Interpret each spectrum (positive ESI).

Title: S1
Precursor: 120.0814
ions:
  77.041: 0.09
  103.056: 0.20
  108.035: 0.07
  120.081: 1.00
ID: The ion is C8H10N+. This scan alone may not settle the call. RT 0.5 min.

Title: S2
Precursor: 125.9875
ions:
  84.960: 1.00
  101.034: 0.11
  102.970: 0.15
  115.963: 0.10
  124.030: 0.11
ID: Reads as inorganic or metal-containing ion. RT 2.2 min.

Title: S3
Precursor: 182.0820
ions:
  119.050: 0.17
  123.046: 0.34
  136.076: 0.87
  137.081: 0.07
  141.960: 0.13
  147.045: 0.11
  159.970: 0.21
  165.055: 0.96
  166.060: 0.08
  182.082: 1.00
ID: Neutral losses: H2O + NH3 to 147.045, CH2O2 to 136.076. Fragments with one fitting formula: 136.076 C8H10NO+. Formula: undetermined. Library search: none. RT 0.6 min.

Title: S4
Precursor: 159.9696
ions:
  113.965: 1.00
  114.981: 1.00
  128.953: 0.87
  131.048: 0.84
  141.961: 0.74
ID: Reads as inorganic or metal-containing ion. RT 0.8 min.

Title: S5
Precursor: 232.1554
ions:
  85.029: 0.23  # C4H5O2+
  86.037: 0.01
  144.080: 0.01
  144.106: 0.02
  163.973: 0.01
  173.081: 0.11  # C8H13O4+ loss of C3H9N
  175.030: 0.01
  180.038: 0.01
  213.014: 0.01
  232.155: 1.00  # C11H22NO4+ precursor
ID: The ion is C11H22NO4+. Class: Fatty Acyls. This scan alone may not settle the call. RT 1.4 min.

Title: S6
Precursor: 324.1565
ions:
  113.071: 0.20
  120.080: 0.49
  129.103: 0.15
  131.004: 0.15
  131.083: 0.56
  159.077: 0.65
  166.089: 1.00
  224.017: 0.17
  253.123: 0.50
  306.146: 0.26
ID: Ion formula probably C15H22N3O5+. RT 2.7 min.

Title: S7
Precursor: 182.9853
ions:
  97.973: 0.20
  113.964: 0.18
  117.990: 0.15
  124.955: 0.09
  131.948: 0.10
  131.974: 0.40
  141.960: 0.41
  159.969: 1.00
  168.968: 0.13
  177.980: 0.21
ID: Reads as inorganic or metal-containing ion. RT 1.4 min.

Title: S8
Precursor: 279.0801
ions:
  132.013: 0.42  # C4H6NO2S+
  146.061: 0.10  # C9H8NO+
  148.078: 1.00
  159.068: 0.14  # C10H9NO+•
  160.078: 0.10
  173.029: 0.10  # C10H7NS+•
  174.079: 0.19  # C10H10N2O+•
  190.033: 0.39  # C10H8NOS+ loss of C3H7NO2
  260.957: 0.09
  279.083: 0.35  # C13H15N2O3S+ precursor
ID: Ion formula probably C13H15N2O3S+. Class: Carboxylic acids and derivatives. RT 2.0 min.

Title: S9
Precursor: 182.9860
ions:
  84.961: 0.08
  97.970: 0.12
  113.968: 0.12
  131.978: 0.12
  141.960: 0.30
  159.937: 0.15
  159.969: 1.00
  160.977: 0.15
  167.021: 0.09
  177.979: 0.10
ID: Reads as inorganic or metal-containing ion. RT 1.9 min.

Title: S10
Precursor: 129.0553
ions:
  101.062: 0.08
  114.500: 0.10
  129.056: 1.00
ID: Ion formula probably C6H9O3+. Possibly formed in the source. RT 1.3 min.

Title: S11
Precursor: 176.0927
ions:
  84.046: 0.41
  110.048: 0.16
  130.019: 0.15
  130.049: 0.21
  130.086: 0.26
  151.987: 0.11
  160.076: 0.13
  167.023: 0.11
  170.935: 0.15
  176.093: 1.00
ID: Ion formula probably C7H14NO4+. RT 0.6 min.

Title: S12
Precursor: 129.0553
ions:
  100.989: 0.05
  101.060: 0.17  # C5H9O2+ loss of CO
  129.055: 1.00  # C6H9O3+ precursor
ID: Ion formula probably C6H9O3+. Possibly formed in the source. RT 1.3 min.

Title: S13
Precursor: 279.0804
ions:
  132.013: 0.95  # C4H6NO2S+
  134.058: 0.19
  146.061: 0.28  # C9H8NO+
  148.076: 1.00  # C9H10NO+
  149.081: 0.32
  173.031: 0.21  # C10H7NS+•
  174.080: 0.37  # C10H10N2O+•
  190.033: 0.91  # C10H8NOS+ loss of C3H7NO2
  192.046: 0.16
  279.081: 0.87  # C13H15N2O3S+ precursor
ID: Tentatively O=C(O)C1CSC(Cc2c[nH]c3ccc(O)cc23)N1 (C13H14N2O3S, [M+H]+). Class: Carboxylic acids and derivatives. RT 2.6 min.
Structure candidates for C13H14N2O3S [M+H]+, most likely first: O=C(O)C1CSC(Cc2c[nH]c3ccc(O)cc23)N1, p=0.64; other, p=0.36

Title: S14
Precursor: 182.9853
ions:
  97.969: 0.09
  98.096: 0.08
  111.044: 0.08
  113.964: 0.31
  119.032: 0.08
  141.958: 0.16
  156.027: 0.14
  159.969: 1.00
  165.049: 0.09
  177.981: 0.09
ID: Reads as inorganic or metal-containing ion. RT 0.7 min.

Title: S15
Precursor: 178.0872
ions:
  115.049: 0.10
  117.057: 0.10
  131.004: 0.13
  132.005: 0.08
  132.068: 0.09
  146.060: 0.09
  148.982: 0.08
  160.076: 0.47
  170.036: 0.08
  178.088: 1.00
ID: The ion is C10H12NO2+. This scan alone may not settle the call. RT 2.4 min.

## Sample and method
Organism: Mus musculus
MS platform: Bruker impact HD (Q-TOF)
Preparation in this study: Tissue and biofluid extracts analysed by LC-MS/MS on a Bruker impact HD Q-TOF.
Time: embryonic day 17.5
Material: colon
Treatment: poly(I:C) (maternal immune stimulation)
Study: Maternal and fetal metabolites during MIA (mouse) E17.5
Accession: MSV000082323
